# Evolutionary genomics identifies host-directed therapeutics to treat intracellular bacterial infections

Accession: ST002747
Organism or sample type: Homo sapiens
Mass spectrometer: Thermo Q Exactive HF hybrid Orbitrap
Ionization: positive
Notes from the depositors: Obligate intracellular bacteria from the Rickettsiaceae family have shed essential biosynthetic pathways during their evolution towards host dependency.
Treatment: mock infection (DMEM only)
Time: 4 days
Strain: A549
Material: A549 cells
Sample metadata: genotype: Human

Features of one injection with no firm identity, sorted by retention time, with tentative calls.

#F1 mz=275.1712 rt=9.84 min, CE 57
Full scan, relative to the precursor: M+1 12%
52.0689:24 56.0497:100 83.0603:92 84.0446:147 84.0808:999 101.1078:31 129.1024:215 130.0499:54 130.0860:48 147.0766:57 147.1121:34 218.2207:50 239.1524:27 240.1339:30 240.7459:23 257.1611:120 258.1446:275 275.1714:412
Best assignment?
[M+H]+ of C11H22N4O4; a weak lead is Gln-Lys, NCCCCC(NC(=O)C(N)CCC(N)=O)C(=O)O or something close to it. Likely class: Carboxylic acids and derivatives. (p = 0.66).
Assigned peaks: 275.1714 C11H23N4O4+ (precursor); 258.1446 C11H20N3O4+ loss of NH3; 257.1611 C11H21N4O3+ loss of H2O; 147.0766 C5H11N2O3+; 130.0860 C6H12NO2+; 130.0499 C5H8NO3+; 129.1024 C6H13N2O+; 84.0808 C5H10N+; 84.0446 C4H6NO+; 83.0603 C4H7N2+; 56.0497 C3H6N+
Structure candidates for C11H22N4O4 [M+H]+, most likely first: Gln-Lys, NCCCCC(NC(=O)C(N)CCC(N)=O)C(=O)O 0.66; none of these 0.34

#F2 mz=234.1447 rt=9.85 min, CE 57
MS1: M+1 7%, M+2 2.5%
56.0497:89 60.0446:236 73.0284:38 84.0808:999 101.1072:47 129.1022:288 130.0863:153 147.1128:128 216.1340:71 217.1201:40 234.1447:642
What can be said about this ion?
Likely Seryl-lysine, NCCCCC(NC(=O)C(N)CO)C(=O)O or a close isomer (C9H19N3O4, [M+H]+). Likely class: Carboxylic acids and derivatives. (p = 0.78).
Assigned peaks: 234.1447 C9H20N3O4+ (precursor); 216.1340 C9H18N3O3+ loss of H2O; 147.1128 C6H15N2O2+ loss of C3H5NO2; 130.0863 C6H12NO2+; 129.1022 C6H13N2O+; 101.1072 C5H13N2+; 84.0808 C5H10N+; 60.0446 C2H6NO+; 56.0497 C3H6N+
Structure candidates for C9H19N3O4 [M+H]+, most likely first: Seryl-lysine, NCCCCC(NC(=O)C(N)CO)C(=O)O 0.78; none of these 0.22

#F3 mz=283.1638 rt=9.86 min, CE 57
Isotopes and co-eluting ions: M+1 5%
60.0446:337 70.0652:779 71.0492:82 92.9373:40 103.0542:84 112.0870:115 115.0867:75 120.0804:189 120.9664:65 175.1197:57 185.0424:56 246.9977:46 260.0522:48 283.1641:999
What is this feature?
By mass alone: 120.0804 C8H10N+, 115.0867 C5H11N2O+, 112.0870 C5H10N3+, 103.0542 C8H7+, 71.0492 C4H7O+, 70.0652 C4H8N+, 60.0446 C2H6NO+. No confident formula. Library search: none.

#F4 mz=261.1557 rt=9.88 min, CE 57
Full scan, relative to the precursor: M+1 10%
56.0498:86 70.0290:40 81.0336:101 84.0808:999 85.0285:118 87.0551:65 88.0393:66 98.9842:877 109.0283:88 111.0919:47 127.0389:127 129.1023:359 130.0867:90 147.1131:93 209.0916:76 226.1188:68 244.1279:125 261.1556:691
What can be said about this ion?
[M+H]+ of C10H20N4O4; a weak lead is Asparaginyl-Lysine, NCCCCC(NC(=O)C(N)CC(N)=O)C(=O)O or something close to it. Likely class: Carboxylic acids and derivatives. (p = 0.50).
Assigned peaks: 261.1556 C10H21N4O4+ (precursor); 226.1188 C10H16N3O3+ loss of H2O + NH3; 147.1131 C6H15N2O2+; 130.0867 C6H12NO2+; 129.1023 C6H13N2O+; 127.0389 C6H7O3+; 111.0919 C6H11N2+; 109.0283 C6H5O2+; 88.0393 C3H6NO2+; 87.0551 C3H7N2O+; 85.0285 C4H5O2+; 84.0808 C5H10N+; 81.0336 C5H5O+; 70.0290 C3H4NO+; 56.0498 C3H6N+
Structure candidates for C10H20N4O4 [M+H]+, most likely first: Asparaginyl-Lysine, NCCCCC(NC(=O)C(N)CC(N)=O)C(=O)O 0.50; Lys-Asn, NCCCCC(N)C(=O)NC(CC(N)=O)C(=O)O 0.05; none of these 0.45

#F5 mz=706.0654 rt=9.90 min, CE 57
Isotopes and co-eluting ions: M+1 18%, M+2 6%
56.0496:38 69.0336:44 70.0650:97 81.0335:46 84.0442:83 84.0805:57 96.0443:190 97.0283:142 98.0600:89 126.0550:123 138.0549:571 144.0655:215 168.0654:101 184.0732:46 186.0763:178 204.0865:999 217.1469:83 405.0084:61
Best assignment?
By mass alone: 168.0654 C8H10NO3+, 144.0655 C6H10NO3+, 138.0549 C7H8NO2+, 126.0550 C6H8NO2+, 98.0600 C5H8NO+, 97.0283 C5H5O2+, 96.0443 C5H6NO+, 84.0805 C5H10N+, 84.0442 C4H6NO+, 70.0650 C4H8N+. No confident formula. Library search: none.

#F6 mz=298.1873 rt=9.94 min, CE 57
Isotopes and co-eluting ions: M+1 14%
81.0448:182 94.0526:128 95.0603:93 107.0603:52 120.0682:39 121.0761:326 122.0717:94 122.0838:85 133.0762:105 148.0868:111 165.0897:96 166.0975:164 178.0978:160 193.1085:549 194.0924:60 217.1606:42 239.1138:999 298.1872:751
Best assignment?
[M]+ of C13H24N5O3, probably Diphthamide, C[N+](C)(C)C(CCc1nc(CC(N)C(=O)O)c[nH]1)C(N)=O. (p = 0.71).
Assigned peaks: 298.1872 C13H24N5O3+ (precursor); 239.1138 C10H15N4O3+ from *C(CCc1nc(CC(N)C(=O)O)c[nH]1)C(N)=O; 194.0924 C9H12N3O2+; 193.1085 C9H13N4O+; 178.0978 C9H12N3O+; 166.0975 C8H12N3O+; 148.0868 C8H10N3+; 133.0762 C8H9N2+; 122.0717 C6H8N3+; 121.0761 C7H9N2+; 107.0603 C6H7N2+; 95.0603 C5H7N2+; 94.0526 C5H6N2+•; 81.0448 C4H5N2+
Structure candidates for C13H24N5O3 [M]+, most likely first: Diphthamide, C[N+](C)(C)C(CCc1nc(CC(N)C(=O)O)c[nH]1)C(N)=O 0.71; none of these 0.29

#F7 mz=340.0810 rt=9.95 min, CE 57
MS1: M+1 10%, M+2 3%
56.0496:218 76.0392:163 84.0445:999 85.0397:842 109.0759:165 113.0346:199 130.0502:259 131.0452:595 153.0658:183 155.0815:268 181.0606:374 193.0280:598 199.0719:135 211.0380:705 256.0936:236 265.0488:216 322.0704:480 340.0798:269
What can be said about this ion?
Likely NC(CCC(=O)NC(CS(=O)O)C(=O)NCC(=O)O)C(=O)O or a close isomer (C10H17N3O8S, [M+H]+). Likely class: Carboxylic acids and derivatives. (p = 0.73).
Assigned peaks: 340.0798 C10H18N3O8S+ (precursor); 322.0704 C10H16N3O7S+ loss of H2O; 265.0488 C8H13N2O6S+ loss of C2H5NO2; 256.0936 C10H14N3O5+ loss of H4O3S; 211.0380 C5H11N2O5S+; 199.0719 C8H11N2O4+; 193.0280 C5H9N2O4S+; 181.0606 C8H9N2O3+; 155.0815 C7H11N2O2+; 153.0658 C7H9N2O2+; 131.0452 C4H7N2O3+; 130.0502 C5H8NO3+; 113.0346 C4H5N2O2+; 109.0759 C6H9N2+; 85.0397 C3H5N2O+; 84.0445 C4H6NO+; 76.0392 C2H6NO2+; 56.0496 C3H6N+
Structure candidates for C10H17N3O8S [M+H]+, most likely first: NC(CCC(=O)NC(CS(=O)O)C(=O)NCC(=O)O)C(=O)O 0.73; none of these 0.27

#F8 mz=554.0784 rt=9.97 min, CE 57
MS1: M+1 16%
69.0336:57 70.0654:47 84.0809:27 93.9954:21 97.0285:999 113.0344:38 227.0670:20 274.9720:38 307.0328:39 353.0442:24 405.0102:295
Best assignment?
Ion C14H26N3O16P2+, likely [M+NH4]+ of C14H22N2O16P2; structure open. Likely class: Pyrimidine nucleotides. (p = 0.98).
Assigned peaks: 405.0102 C9H15N2O12P2+; 97.0285 C5H5O2+; 70.0654 C4H8N+; 69.0336 C4H5O+
Structure candidates for C14H22N2O16P2 [M+NH4]+, most likely first: UDP-xylose, O=c1nc(O)ccn1C1OC(COP(=O)(O)OP(=O)(O)OC2OCC(O)C(O)C2O)C(O)C1O 0.30; O=c1ccn(C2OC(COP(=O)(O)OP(=O)(O)OC3OC(CO)C(O)C3O)C(O)C2O)c(=O)[nH]1 0.07; none of these 0.63

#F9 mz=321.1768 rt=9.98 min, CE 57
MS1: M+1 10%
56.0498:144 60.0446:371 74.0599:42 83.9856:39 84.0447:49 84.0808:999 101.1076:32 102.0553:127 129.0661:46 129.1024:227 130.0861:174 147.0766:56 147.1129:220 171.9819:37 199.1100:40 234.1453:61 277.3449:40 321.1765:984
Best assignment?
[M+H]+ of C12H24N4O6; a weak lead is serylseryllysine, NCCCCC(NC(=O)C(CO)NC(=O)C(N)CO)C(=O)O or something close to it. Likely class: Polypeptides. (p = 0.53).
Assigned peaks: 321.1765 C12H25N4O6+ (precursor); 234.1453 C9H20N3O4+ loss of C3H5NO2; 147.1129 C6H15N2O2+; 147.0766 C5H11N2O3+; 130.0861 C6H12NO2+; 129.1024 C6H13N2O+; 129.0661 C5H9N2O2+; 102.0553 C4H8NO2+; 84.0808 C5H10N+; 84.0447 C4H6NO+; 74.0599 C3H8NO+; 60.0446 C2H6NO+; 56.0498 C3H6N+
Structure candidates for C12H24N4O6 [M+H]+, most likely first: serylseryllysine, NCCCCC(NC(=O)C(CO)NC(=O)C(N)CO)C(=O)O 0.53; none of these 0.47

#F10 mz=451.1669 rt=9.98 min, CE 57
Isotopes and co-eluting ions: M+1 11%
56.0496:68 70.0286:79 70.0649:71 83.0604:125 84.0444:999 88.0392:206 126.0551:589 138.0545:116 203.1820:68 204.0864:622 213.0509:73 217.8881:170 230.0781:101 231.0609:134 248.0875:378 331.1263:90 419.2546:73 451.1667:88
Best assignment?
Tentative composition C16H27N4O11+. (p = 0.52).
Assigned peaks: 451.1667 C16H27N4O11+ (precursor); 248.0875 C8H14N3O6+; 231.0609 C8H11N2O6+; 213.0509 C8H9N2O5+; 204.0864 C8H14NO5+; 138.0545 C7H8NO2+; 126.0551 C6H8NO2+; 88.0392 C3H6NO2+; 84.0444 C4H6NO+; 83.0604 C4H7N2+; 70.0649 C4H8N+; 70.0286 C3H4NO+; 56.0496 C3H6N+
Structure candidates for C16H26N4O11 [M+H]+, most likely first: CC(=O)NC1C(NC(=O)CC(N)C(=O)NC(CC(=O)O)C(=O)O)OC(CO)C(O)C1O (in silico) 0.08; CC(=O)NC1C(NC(=O)CC(NC(=O)C(N)CC(=O)O)C(=O)O)OC(CO)C(O)C1O (in silico) 0.04; none of these 0.88

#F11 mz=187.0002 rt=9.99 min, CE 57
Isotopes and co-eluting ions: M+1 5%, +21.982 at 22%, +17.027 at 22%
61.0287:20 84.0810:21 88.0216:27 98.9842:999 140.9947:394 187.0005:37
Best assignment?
[M+H]+ of C3H7O7P, probably 3-phosphoglyceric acid, O=C(O)C(O)COP(=O)(O)O. Likely class: Organooxygen compounds. (p = 0.72).
Assigned peaks: 187.0005 C3H8O7P+ (precursor); 140.9947 C2H6O5P+ loss of CH2O2; 98.9842 H4O4P+ loss of C3H4O3
Structure candidates for C3H7O7P [M+H]+, most likely first: 3-phosphoglyceric acid, O=C(O)C(O)COP(=O)(O)O 0.72; 2-phosphoglyceric acid, O=C(O)C(CO)OP(=O)(O)O 0.07; none of these 0.21

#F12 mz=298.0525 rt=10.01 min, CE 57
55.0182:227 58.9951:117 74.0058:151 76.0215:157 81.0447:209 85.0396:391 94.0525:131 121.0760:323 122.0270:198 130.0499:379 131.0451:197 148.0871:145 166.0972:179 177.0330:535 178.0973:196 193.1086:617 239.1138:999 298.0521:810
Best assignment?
Ion formula C8H16N3O5S2+; adduct and structure open. Likely class: Carboxylic acids and derivatives. (p = 0.94) The spectrum may be mixed.
Assigned peaks: 298.0521 C8H16N3O5S2+ (precursor); 177.0330 C5H9N2O3S+; 148.0871 C8H10N3+; 131.0451 C4H7N2O3+; 130.0499 C5H8NO3+; 122.0270 C3H8NO2S+; 121.0760 C7H9N2+; 94.0525 C5H6N2+•; 85.0396 C3H5N2O+; 81.0447 C4H5N2+; 76.0215 C2H6NS+; 74.0058 C2H4NS+; 58.9951 C2H3S+; 55.0182 C3H3O+

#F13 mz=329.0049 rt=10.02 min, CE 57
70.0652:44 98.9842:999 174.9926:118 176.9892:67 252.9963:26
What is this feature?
Tentative composition C9H19Cl3O4P+. The selected precursor is its M+2 isotope peak. (p = 0.76)

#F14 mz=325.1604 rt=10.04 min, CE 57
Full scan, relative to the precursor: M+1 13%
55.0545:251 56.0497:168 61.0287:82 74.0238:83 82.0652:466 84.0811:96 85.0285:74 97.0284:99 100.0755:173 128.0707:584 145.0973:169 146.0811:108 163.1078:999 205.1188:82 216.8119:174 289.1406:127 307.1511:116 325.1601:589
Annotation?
Likely 5-(beta-galactosyloxy)-lysine, NCC(CCC(N)C(=O)O)OC1OC(CO)C(O)C(O)C1O or a close isomer (C12H24N2O8, [M+H]+). Likely class: Fatty Acyls. (p = 0.70).
Assigned peaks: 325.1601 C12H25N2O8+ (precursor); 205.1188 C8H17N2O4+; 163.1078 C6H15N2O3+; 146.0811 C6H12NO3+; 145.0973 C6H13N2O2+; 128.0707 C6H10NO2+; 100.0755 C5H10NO+; 97.0284 C5H5O2+; 85.0285 C4H5O2+; 84.0811 C5H10N+; 82.0652 C5H8N+; 74.0238 C2H4NO2+; 61.0287 C2H5O2+; 56.0497 C3H6N+; 55.0545 C4H7+
Structure candidates for C12H24N2O8 [M+H]+, most likely first: 5-(beta-galactosyloxy)-lysine, NCC(CCC(N)C(=O)O)OC1OC(CO)C(O)C(O)C1O 0.70; Galactosylhydroxylysine, NCCCCC(C(=O)O)N(O)C1OC(CO)C(O)C(O)C1O 0.04; none of these 0.26

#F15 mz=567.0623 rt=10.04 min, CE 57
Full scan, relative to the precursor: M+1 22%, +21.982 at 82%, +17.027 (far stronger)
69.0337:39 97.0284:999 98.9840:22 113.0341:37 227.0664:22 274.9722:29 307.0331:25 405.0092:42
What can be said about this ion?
[M+H]+ of C15H24N2O17P2; a weak lead is O=c1ccn(C2OC(COP(=O)(O)OP(=O)(O)OC3C(O)C(O)C(O)C(O)C3O)C(O)C2O)c(=O)[nH]1 or something close to it. Likely class: Pyrimidine nucleotides. (p = 0.50).
Assigned peaks: 405.0092 C9H15N2O12P2+; 97.0284 C5H5O2+
Structure candidates for C15H24N2O17P2 [M+H]+, most likely first: Uridine diphosphate glucose, O=c1nc(O)ccn1C1OC(COP(=O)(O)OP(=O)(O)OC2OC(CO)C(O)C(O)C2O)C(O)C1O 0.18; O=c1ccn(C2OC(COP(=O)(O)OP(=O)(O)OC3OC(C(O)CO)C(O)C3O)C(O)C2O)c(=O)[nH]1 0.07; O=CC(O)C(O)C(O)C(CO)OP(=O)(OCC1OC(n2ccc(=O)[nH]c2=O)C(O)C1O)OP(=O)(O)O 0.07; O=c1ccn(C2OC(COP(=O)(O)OP(=O)(O)OC3C(O)C(O)C(O)C(O)C3O)C(O)C2O)c(=O)[nH]1 0.05; O=c1ccn(C2OC(COP(=O)(OP(=O)(O)O)C3(CO)OC(O)C(O)C(O)C3O)C(O)C2O)c(=O)[nH]1 0.04; none of these 0.59

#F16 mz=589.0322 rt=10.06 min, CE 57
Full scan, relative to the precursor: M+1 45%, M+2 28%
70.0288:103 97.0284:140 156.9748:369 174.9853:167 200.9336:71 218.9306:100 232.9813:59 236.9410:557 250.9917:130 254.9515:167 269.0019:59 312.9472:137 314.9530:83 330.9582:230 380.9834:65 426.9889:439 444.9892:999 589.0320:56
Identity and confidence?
By mass alone: 97.0284 C5H5O2+, 70.0288 C3H4NO+. No confident formula. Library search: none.

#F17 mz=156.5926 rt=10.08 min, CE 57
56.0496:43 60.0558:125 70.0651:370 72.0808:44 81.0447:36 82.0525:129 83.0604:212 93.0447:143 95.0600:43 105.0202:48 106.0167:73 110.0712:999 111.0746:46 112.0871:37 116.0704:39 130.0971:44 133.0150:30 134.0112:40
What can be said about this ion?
No confident formula. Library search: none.

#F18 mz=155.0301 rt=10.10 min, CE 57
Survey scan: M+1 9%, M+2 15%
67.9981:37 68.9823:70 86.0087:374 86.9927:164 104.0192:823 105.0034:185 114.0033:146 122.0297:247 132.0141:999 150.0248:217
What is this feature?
Probably not a sample metabolite as such: magnesium adduct ion, MgC4H7N2O3+. (p = 0.73)

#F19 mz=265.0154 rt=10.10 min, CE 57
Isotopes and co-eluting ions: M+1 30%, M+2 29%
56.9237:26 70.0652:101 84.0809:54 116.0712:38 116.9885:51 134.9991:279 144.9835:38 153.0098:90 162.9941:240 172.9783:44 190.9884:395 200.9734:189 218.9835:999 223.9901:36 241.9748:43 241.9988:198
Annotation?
No confident formula. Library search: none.

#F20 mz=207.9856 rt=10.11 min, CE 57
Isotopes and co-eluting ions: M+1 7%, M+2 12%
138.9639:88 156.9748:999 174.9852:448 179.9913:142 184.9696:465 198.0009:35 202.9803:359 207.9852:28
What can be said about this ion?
Likely inorganic or metal-containing ion. (p = 0.80)

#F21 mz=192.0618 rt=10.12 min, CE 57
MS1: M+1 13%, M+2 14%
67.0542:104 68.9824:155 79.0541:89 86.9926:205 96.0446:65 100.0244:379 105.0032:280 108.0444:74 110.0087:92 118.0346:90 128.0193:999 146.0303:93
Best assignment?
By mass alone: 108.0444 C6H6NO+, 96.0446 C5H6NO+, 79.0541 C6H7+, 67.0542 C5H7+. No confident formula. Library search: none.

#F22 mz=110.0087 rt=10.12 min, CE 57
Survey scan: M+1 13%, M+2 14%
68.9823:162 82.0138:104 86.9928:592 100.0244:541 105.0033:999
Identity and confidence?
Probably not a sample metabolite as such: magnesium adduct ion, MgC3H4NO2+. (p = 0.96)

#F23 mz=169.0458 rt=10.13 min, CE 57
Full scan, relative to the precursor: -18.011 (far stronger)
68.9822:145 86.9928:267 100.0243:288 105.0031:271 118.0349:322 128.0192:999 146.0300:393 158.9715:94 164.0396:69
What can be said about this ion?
Probably not a sample metabolite as such: magnesium adduct ion, MgC5H9N2O3+. (p = 0.93)

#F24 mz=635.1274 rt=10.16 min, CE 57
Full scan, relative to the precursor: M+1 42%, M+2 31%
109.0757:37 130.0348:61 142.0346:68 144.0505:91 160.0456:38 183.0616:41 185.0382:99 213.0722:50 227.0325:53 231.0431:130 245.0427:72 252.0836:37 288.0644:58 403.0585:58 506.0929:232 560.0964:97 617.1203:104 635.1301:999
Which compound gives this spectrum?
Neutral losses: C2H5NO2 to 560.0964. By mass alone: 109.0757 C6H9N2+. No confident formula. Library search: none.

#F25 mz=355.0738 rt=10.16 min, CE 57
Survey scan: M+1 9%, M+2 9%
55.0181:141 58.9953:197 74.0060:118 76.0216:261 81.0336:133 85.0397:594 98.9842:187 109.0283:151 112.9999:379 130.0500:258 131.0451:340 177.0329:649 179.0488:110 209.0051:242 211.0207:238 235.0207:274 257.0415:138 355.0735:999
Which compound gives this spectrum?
Likely Cys-Gly disulfide, NC(CSSCC(N)C(=O)NCC(=O)O)C(=O)NCC(=O)O or a close isomer (C10H18N4O6S2, [M+H]+). Likely class: Carboxylic acids and derivatives. (p = 0.72).
Assigned peaks: 355.0735 C10H19N4O6S2+ (precursor); 235.0207 C7H11N2O3S2+; 211.0207 C5H11N2O3S2+; 209.0051 C5H9N2O3S2+; 179.0488 C5H11N2O3S+; 177.0329 C5H9N2O3S+; 131.0451 C4H7N2O3+; 130.0500 C5H8NO3+; 109.0283 C6H5O2+; 85.0397 C3H5N2O+; 81.0336 C5H5O+; 76.0216 C2H6NS+; 74.0060 C2H4NS+; 58.9953 C2H3S+; 55.0181 C3H3O+
Structure candidates for C10H18N4O6S2 [M+H]+, most likely first: Cys-Gly disulfide, NC(CSSCC(N)C(=O)NCC(=O)O)C(=O)NCC(=O)O 0.72; NCC(=O)NC(CSSCC(NC(=O)CN)C(=O)O)C(=O)O 0.03; none of these 0.25
